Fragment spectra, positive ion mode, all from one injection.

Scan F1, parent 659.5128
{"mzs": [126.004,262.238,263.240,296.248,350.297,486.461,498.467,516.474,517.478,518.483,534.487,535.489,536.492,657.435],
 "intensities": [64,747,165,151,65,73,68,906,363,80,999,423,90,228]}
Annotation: Candidate ion formulas, none certain: C36H72N2O6P+ 0.87. If right, neutral C36H71N2O6P, [M+H]+. Assuming C36H72N2O6P+: peaks explained: 534.487 C34H64NO3+, 498.467 C34H60NO+, 262.238 C14H32NO3+. Elutes at 523 s.

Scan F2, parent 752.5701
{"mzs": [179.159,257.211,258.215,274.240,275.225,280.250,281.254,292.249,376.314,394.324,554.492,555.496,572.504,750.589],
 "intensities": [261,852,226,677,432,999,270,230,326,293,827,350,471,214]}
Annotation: Neutral losses: C6H12O6 to 572.504. Elutes at 562 s.

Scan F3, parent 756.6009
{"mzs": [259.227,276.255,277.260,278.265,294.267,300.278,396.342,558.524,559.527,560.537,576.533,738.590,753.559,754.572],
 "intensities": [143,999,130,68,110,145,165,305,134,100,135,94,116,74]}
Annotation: Ion formula probably C43H82NO9+. A better scan would help confirm this. Elutes at 594 s.

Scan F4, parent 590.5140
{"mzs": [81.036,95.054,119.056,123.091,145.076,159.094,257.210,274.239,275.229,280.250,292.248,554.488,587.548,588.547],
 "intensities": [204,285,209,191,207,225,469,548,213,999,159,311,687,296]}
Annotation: Small ions: 145.076 C9H9N2+. Elutes at 603 s.

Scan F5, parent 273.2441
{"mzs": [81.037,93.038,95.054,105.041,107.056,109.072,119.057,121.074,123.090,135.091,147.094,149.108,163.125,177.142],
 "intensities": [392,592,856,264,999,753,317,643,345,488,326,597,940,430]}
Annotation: Not annotated. Elutes at 441 s.

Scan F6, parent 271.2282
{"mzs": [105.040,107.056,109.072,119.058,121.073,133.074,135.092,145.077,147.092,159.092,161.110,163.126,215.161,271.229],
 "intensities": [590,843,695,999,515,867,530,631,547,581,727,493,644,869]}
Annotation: Unassigned. Elutes at 451 s.

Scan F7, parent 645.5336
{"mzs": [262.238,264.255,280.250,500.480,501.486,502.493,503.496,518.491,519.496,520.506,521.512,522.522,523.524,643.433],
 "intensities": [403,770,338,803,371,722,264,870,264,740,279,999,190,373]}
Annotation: No annotation. Elutes at 508 s.

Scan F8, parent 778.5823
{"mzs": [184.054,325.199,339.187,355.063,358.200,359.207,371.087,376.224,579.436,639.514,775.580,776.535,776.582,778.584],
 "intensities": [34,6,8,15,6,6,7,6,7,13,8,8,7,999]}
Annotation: Ion formula probably C43H81NNaO9+. This ion alone may not settle the call. Elutes at 592 s.

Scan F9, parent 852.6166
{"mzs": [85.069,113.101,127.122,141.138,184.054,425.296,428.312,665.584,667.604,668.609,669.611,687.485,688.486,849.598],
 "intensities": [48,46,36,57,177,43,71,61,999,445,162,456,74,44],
 "assignment": ["","","","","","","C20H47NO6P+","C38H82O6P+ loss of C10H5NO3","C45H79O3+ loss of C3H8NO6P","","","","",""]}
Annotation: Ion formula probably C48H87NO9P+. Elutes at 545 s.

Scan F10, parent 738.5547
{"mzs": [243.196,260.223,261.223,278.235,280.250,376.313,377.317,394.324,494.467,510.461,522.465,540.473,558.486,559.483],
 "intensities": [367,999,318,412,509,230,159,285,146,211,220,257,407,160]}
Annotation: No annotation. Elutes at 549 s.

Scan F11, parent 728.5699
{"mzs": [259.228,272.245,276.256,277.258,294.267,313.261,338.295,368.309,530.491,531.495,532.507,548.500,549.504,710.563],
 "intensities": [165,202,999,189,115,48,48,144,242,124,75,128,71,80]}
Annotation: Ion formula probably C41H78NO9+. A better scan would help confirm this. Elutes at 555 s.

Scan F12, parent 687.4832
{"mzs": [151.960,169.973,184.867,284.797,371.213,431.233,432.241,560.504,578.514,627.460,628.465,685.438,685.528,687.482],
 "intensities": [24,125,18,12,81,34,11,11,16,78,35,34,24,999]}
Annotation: Neutral losses: C2H4O2 to 627.460. Elutes at 545 s.

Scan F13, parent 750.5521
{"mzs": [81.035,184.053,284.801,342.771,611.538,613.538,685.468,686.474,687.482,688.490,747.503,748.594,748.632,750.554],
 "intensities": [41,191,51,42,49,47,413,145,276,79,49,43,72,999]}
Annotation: No annotation. Elutes at 557 s.

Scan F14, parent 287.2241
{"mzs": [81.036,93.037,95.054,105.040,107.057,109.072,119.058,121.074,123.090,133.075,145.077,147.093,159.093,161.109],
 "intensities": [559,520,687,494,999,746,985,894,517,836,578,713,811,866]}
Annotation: No confident match or formula. Elutes at 449 s.

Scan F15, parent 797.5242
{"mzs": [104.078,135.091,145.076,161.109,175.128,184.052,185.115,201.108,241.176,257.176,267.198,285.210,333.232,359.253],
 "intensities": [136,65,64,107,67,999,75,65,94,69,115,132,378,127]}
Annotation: Small ions: 145.076 C9H9N2+, 135.091 C8H11N2+. Elutes at 493 s.

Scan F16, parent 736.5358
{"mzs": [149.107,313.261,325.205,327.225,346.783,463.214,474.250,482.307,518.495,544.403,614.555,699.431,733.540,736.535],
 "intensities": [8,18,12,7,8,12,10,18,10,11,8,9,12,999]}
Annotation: Ion formula probably C40H75NNaO9+. This ion alone may not settle the call. Elutes at 542 s.

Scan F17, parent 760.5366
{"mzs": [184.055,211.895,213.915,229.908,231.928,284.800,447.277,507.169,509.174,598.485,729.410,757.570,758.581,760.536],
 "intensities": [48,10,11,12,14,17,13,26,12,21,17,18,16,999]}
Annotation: Unassigned. Elutes at 549 s.

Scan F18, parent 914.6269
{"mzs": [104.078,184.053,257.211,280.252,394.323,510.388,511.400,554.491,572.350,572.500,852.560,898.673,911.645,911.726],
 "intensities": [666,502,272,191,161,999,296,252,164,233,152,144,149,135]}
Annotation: No confident match or formula. Elutes at 526 s.

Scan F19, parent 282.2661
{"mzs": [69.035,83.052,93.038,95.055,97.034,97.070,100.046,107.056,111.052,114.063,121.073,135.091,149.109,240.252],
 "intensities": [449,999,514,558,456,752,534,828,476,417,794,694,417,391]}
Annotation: Not annotated. Elutes at 429 s.

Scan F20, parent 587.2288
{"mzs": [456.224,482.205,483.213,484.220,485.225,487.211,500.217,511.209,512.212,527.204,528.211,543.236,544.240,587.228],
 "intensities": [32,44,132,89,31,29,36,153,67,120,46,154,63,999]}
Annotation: Candidate ion formulas, none certain: C26H39N2O11S+ 0.08. Elutes at 459 s.

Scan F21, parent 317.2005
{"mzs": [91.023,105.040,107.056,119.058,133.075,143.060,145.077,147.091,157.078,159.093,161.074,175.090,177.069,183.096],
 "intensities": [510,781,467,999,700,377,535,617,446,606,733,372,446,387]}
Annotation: Small ions: 145.077 C9H9N2+. Elutes at 462 s.

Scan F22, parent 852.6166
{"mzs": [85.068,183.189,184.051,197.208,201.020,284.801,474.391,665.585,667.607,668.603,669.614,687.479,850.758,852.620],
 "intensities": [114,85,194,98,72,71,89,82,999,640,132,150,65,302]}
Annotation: Ion formula probably C48H87NO9P+. Elutes at 577 s.

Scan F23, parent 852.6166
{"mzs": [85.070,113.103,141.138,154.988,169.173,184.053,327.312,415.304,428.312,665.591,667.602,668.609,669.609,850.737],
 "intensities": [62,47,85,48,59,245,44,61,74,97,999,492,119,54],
 "assignment": ["","","","","","","","C23H43O6+","","","C45H79O3+ loss of C3H8NO6P","C41H83NO3P+ loss of C7H4O6","",""]}
Annotation: Ion formula probably C48H87NO9P+. Elutes at 510 s.

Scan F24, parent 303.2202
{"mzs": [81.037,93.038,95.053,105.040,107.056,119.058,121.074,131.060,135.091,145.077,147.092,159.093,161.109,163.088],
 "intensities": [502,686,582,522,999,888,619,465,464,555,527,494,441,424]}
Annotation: No annotation. Elutes at 426 s.

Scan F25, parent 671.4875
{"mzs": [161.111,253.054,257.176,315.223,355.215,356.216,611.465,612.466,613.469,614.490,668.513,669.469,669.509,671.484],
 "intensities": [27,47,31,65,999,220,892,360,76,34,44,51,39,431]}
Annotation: Ion formula probably C39H68NaO7+. Elutes at 600 s.

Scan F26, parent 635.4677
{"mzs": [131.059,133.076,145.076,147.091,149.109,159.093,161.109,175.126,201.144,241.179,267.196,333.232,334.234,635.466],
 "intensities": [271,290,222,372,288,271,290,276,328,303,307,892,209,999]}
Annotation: Small ions: 147.091 C9H11N2+, 145.076 C9H9N2+, 133.076 C8H9N2+. Elutes at 493 s.

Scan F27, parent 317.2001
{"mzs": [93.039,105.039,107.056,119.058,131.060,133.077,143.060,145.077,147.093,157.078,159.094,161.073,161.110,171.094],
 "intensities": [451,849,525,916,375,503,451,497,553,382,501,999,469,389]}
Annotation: Small ions: 143.060 C9H7N2+. Elutes at 494 s.

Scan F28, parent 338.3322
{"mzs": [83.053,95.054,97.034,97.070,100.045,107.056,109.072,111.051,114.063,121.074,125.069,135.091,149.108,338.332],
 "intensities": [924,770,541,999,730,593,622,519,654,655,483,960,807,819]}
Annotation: Not annotated. Elutes at 524 s.

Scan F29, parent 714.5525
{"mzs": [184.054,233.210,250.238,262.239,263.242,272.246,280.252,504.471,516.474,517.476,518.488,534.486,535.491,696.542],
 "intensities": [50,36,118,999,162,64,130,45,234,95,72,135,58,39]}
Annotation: Ion formula probably C40H76NO9+. A better scan would help confirm this. Elutes at 542 s.

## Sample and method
Organism or sample type: Sarcophyton glaucum
Instrument: maXis
Material: soft coral tissue, dried
Method: C18 reverse phase, ESI positive, maXis
Extract: dichloromethane-methanol (1:1)
Latitude and longitude as deposited: 7.31 N, 134.52 E
Genotype: clade F
Study: Sarcophyton coral samples from Palau
